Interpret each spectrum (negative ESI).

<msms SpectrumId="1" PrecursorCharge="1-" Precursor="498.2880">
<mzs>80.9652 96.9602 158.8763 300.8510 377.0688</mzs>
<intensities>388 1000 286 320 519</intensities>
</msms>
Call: Best ion formula, uncertain: C26H44NO6S-. A better scan would help confirm this. It comes off at 4.1 min. Collision energy 30.

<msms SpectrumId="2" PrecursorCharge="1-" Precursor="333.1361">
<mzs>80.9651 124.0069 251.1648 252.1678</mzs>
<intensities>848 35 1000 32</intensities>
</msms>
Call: Ranked ion formulas (unconfirmed): C15H25O6S-, score 0.32. It comes off at 4.1 min. Collision energy 30.

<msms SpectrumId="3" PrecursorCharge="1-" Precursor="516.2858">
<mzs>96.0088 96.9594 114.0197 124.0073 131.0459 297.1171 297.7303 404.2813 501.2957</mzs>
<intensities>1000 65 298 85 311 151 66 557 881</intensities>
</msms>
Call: No confident match or formula. It comes off at 4.1 min. Collision energy 30.

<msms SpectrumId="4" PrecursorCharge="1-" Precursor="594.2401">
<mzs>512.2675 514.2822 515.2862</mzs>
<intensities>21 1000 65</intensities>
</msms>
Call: C26H44NO10S2-; most likely C26H45NO10S2 as [M-H]-. No structure assigned. Class: Steroids and steroid derivatives. It comes off at 4.1 min. Collision energy 30.
Ranked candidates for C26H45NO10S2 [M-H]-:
CC(CCC(=O)NCCS(=O)(=O)O)C1CCC2C3C(OS(=O)(=O)O)CC4CC(O)CCC4(C)C3CC(O)C12C, p=0.12
CC(CCC(=O)NCCS(=O)(=O)O)C1CCC2C3C(OS(=O)(=O)O)C(O)C4CC(O)CCC4(C)C3CCC12C, p=0.10
3-Sulfocholyltaurine, CC(CCC(=O)NCCS(=O)(=O)O)C1CCC2C3C(O)CC4CC(OS(=O)(=O)O)CCC4(C)C3CC(O)C12C, p=0.10
something else, p=0.68

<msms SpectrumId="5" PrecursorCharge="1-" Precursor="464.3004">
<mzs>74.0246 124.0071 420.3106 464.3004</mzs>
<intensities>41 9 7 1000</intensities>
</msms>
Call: Peaks explained: 420.3106 C25H42NO4-, 74.0246 C2H4NO2-. Best ion formula, uncertain: C26H42NO6-. Class: Steroids and steroid derivatives. It comes off at 4.1 min. Collision energy 30.

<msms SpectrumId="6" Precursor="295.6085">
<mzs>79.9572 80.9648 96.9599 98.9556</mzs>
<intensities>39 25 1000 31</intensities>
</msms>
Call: Likely inorganic or metal-containing ion. It comes off at 4.1 min. Collision energy 30.

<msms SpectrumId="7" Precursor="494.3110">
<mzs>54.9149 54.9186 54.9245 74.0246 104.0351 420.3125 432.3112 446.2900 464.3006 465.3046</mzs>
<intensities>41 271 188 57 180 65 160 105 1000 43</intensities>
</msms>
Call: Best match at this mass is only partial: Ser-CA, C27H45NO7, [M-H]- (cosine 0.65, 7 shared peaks). Ranked ion formulas (unconfirmed): C27H44NO7-, score 0.82. If right, neutral C27H45NO7, [M-H]-. Mass differences fit CH2O to 464.3006. The spectrum may be mixed. It comes off at 4.2 min. Collision energy 30.

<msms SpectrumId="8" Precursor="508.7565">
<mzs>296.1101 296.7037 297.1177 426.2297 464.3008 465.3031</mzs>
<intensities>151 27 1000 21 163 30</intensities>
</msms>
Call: Likely multiply charged ion. This ion alone may not settle the call. It comes off at 4.2 min. Collision energy 30.

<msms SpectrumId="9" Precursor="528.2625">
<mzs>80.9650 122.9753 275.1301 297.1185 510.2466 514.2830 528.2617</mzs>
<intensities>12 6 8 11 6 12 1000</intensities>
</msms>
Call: Best ion formula, uncertain: C26H42NO8S-. A better scan would help confirm this. It comes off at 4.2 min. Collision energy 30.

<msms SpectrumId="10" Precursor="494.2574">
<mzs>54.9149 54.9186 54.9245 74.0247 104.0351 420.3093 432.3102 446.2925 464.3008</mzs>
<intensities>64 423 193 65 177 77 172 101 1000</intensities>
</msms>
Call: No confident match or formula. It comes off at 4.2 min. Collision energy 30.

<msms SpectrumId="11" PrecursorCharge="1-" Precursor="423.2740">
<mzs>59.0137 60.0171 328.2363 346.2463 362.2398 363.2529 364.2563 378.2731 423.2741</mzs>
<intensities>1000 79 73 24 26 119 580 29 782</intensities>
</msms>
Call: Fragments: 363.2529 C22H35O4-, 59.0137 C2H3O2-. Best ion formula, uncertain: C24H39O6-. Possibly formed in the source. It comes off at 4.2 min. Collision energy 30.

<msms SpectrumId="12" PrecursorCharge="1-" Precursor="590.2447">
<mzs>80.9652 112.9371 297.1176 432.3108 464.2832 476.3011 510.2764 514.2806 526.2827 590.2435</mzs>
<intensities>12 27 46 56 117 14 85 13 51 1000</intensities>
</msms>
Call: Main product ions: 526.2827 C27H44NO7S-, 464.2832 C26H42NO4S-, 432.3108 C26H42NO4-, 297.1176 C11H21O9-. C27H44NO9S2-; most likely C27H45NO9S2 as [M-H]-. No structure assigned. Class: Steroids and steroid derivatives. It comes off at 4.2 min. Collision energy 30.
Ranked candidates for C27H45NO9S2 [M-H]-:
CC(CCC(=O)O)C1CCC2C3C(O)CC4CC(NC(CSS(=O)(=O)O)C(=O)O)CCC4(C)C3CC(O)C12C (in silico), p=0.09
CC(CCC(=O)NC(CSS(=O)(=O)O)C(=O)O)C1CCC2C3C(O)CC4CC(O)CCC4(C)C3CC(O)C12C (in silico), p=0.04
something else, p=0.87

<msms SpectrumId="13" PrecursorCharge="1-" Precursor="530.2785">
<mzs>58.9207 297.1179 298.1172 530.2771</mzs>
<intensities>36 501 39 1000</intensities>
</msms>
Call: Best ion formula, uncertain: C26H44NO8S-. A better scan would help confirm this. It comes off at 4.2 min. Collision energy 30.

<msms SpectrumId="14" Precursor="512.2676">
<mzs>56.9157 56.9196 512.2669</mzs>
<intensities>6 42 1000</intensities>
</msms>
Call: Best ion formula, uncertain: C26H42NO7S-. This ion alone may not settle the call. It comes off at 4.2 min. Collision energy 30.

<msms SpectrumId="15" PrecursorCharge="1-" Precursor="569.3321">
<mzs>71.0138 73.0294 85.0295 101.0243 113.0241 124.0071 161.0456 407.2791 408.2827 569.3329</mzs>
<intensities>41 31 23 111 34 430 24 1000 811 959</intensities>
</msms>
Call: Fragment formulas: 407.2791 C24H39O5-, 101.0243 C4H5O3-, 71.0138 C3H3O2-. C30H49O10-; most likely C30H50O10 as [M-H]-. No structure assigned. It comes off at 4.2 min. Collision energy 30.

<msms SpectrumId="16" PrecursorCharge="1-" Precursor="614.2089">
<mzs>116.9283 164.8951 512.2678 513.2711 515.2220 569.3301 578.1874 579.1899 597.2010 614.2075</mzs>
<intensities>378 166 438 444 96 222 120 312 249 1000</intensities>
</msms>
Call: Mass differences fit 2 H2O to 578.1874. It comes off at 4.3 min. Collision energy 30.

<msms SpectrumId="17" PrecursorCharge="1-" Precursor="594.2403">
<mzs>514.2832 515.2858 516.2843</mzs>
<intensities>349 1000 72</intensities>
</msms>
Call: Fragments: 515.2858 C26H43O10-, 514.2832 C26H44NO7S-. Best ion formula, uncertain: C26H44NO10S2-. Class: Steroids and steroid derivatives. It comes off at 4.3 min. Collision energy 30.

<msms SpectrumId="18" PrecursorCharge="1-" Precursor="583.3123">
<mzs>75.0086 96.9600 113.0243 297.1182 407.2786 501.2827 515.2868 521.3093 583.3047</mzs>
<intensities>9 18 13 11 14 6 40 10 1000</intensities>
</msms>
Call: Unknown. It comes off at 4.3 min. Collision energy 30.

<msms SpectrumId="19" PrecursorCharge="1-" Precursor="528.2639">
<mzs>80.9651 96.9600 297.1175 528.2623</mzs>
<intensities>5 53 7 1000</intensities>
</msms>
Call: C26H42NO8S-; most likely C26H43NO8S as [M-H]-. No structure assigned. Class: Steroids and steroid derivatives. A better scan would help confirm this. It comes off at 4.3 min. Collision energy 30.
Ranked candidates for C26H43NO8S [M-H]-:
CC(C=CC(=O)NCCS(=O)(=O)O)C1CCC2C3C(O)C(O)C4CC(O)CCC4(C)C3CC(O)C12C, p=0.26
CC(CCC(=O)NCCS(=O)(=O)O)C1CCC2C3C(O)C(O)C4CC(=O)CCC4(C)C3CC(O)C12C, p=0.03
something else, p=0.71

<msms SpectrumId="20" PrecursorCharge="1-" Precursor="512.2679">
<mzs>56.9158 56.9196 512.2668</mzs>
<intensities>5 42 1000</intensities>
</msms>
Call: Best ion formula, uncertain: C26H42NO7S-. This ion alone may not settle the call. It comes off at 4.3 min. Collision energy 30.

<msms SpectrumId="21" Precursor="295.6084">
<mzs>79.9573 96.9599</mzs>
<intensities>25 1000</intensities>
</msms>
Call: Likely inorganic or metal-containing ion. It comes off at 4.3 min. Collision energy 30.

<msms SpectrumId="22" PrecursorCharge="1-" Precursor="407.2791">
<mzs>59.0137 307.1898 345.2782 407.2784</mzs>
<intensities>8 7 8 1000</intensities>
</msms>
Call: The ion is C24H39O5-. Possibly formed in the source. It comes off at 4.3 min. Collision energy 30.

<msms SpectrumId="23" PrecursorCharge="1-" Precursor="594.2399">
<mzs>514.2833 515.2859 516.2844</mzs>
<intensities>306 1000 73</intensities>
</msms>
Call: Main product ions: 515.2859 C26H43O10-, 514.2833 C26H44NO7S-. Best ion formula, uncertain: C26H44NO10S2-. Class: Steroids and steroid derivatives. It comes off at 4.3 min. Collision energy 30.

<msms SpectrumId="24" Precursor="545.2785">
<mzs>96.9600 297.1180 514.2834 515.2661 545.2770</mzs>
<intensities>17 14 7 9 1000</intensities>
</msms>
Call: The ion is C27H45O9S-. A better scan would help confirm this. It comes off at 4.3 min. Collision energy 30.

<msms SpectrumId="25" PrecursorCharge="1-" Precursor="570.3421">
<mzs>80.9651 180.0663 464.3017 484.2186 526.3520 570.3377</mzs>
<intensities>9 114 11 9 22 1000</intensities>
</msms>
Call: Ranked ion formulas (unconfirmed): C33H48NO7-, score 0.75. If right, neutral C33H49NO7, [M-H]-. Assuming C33H48NO7-: assigned ions: 526.3520 C32H48NO5-, 464.3017 C26H42NO6-, 180.0663 C9H10NO3-. Mass differences fit CO2 to 526.3520. It comes off at 4.3 min. Collision energy 30.

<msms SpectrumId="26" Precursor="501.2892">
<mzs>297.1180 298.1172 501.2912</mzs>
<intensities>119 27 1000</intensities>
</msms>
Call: Best ion formula, uncertain: C26H47O5P2-. This ion alone may not settle the call. It comes off at 4.4 min. Collision energy 30.

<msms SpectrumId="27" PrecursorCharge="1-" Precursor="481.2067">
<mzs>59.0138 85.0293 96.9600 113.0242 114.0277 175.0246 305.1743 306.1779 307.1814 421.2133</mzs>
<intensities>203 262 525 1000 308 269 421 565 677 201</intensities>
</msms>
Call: Peaks explained: 305.1743 C18H25O4-, 175.0246 C6H7O6-, 113.0242 C5H5O3-, 85.0293 C4H5O2-. C24H33O10-; most likely C24H34O10 as [M-H]-. No structure assigned. It comes off at 4.4 min. Collision energy 30.

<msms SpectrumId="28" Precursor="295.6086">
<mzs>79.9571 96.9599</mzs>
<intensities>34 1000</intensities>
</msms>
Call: Likely inorganic or metal-containing ion. It comes off at 4.4 min. Collision energy 30.

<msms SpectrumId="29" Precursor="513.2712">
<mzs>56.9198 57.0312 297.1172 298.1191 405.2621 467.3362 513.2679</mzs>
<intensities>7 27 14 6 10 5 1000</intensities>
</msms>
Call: Best ion formula, uncertain: C26H41O10-. This ion alone may not settle the call. It comes off at 4.4 min. Collision energy 30.

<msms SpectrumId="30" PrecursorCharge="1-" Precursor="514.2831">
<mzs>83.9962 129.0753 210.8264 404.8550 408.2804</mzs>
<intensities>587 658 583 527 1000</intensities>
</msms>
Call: Best ion formula, uncertain: C26H44NO7S-. Some main peaks are unassigned, so the spectrum may be mixed. It comes off at 4.4 min. Collision energy 30.

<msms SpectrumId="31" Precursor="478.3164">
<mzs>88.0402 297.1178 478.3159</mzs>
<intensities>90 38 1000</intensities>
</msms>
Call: Best ion formula, uncertain: C27H44NO6-. Class: Steroids and steroid derivatives. It comes off at 4.4 min. Collision energy 30.
Ranked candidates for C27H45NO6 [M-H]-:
Cholylsarcosine, CC(CCC(=O)N(C)CC(=O)O)C1CCC2C3C(O)CC4CC(O)CCC4(C)C3CC(O)C12C, p=0.08
Ala-CA, CC(NC(=O)CCC(C)C1CCC2C3C(O)CC4CC(O)CCC4(C)C3CC(O)C12C)C(=O)O, p=0.06
something else, p=0.86

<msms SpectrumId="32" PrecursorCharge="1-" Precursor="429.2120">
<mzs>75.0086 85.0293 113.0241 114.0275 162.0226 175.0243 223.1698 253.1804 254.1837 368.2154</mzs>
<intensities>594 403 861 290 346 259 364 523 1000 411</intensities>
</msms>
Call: Fragments: 253.1804 C15H25O3-, 113.0241 C5H5O3-, 85.0293 C4H5O2-, 75.0086 C2H3O3-. C21H33O9-; most likely C21H34O9 as [M-H]-. No structure assigned. It comes off at 4.4 min. Collision energy 30.

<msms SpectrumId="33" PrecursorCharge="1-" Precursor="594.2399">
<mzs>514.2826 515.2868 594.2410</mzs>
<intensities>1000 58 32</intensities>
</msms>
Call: Best ion formula, uncertain: C26H44NO10S2-. It comes off at 4.4 min. Collision energy 30.

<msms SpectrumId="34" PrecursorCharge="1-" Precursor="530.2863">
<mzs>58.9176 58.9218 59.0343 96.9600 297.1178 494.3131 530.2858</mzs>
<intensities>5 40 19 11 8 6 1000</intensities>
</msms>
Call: Best ion formula, uncertain: C27H45ClNO7-. This ion alone may not settle the call. It comes off at 4.4 min. Collision energy 30.

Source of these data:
Organism: Mus musculus
MS platform: Thermo Orbitrap Exploris 120
Preparation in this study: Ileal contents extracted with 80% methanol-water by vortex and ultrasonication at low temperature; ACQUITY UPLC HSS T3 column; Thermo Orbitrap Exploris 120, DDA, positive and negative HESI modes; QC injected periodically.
Strain: C57BL/6J
Treatment: saline control (gavage)
Extract: 80% methanol-water
Dose: 0 mg/kg
Time: 8 weeks
Material: ileal contents
Dataset: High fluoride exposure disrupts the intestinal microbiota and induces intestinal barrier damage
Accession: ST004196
